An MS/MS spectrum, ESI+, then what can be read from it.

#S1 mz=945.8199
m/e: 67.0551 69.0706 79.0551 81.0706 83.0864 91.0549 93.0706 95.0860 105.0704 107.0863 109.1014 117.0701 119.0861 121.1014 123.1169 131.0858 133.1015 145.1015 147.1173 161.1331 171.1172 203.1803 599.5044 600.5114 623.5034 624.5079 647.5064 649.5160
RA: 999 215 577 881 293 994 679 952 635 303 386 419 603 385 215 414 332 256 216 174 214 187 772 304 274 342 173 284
ann: [C5H7+] [C5H9+] [C6H7+] [C6H9+] [C6H11+] [C7H7+] [C7H9+] [C7H11+] [C8H9+] [C8H11+] [C8H13+] [C9H9+] [C9H11+] [C9H13+] [C9H15+] [C10H11+] [C10H13+] [C11H13+] [C11H15+] [C12H17+] [C13H15+] [C15H23+] - - [C36H67N2O6+] [C36H68N2O6+•] [C38H67N2O6+] [C38H69N2O6+]
Best ion formula, uncertain: C58H109N2O7+. This ion alone may not settle the call. (p = 0.58). tR 748 s.

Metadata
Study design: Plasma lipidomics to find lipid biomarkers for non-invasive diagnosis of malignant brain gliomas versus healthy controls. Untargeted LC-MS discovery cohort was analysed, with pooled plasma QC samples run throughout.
Run type: pooled QC
Study: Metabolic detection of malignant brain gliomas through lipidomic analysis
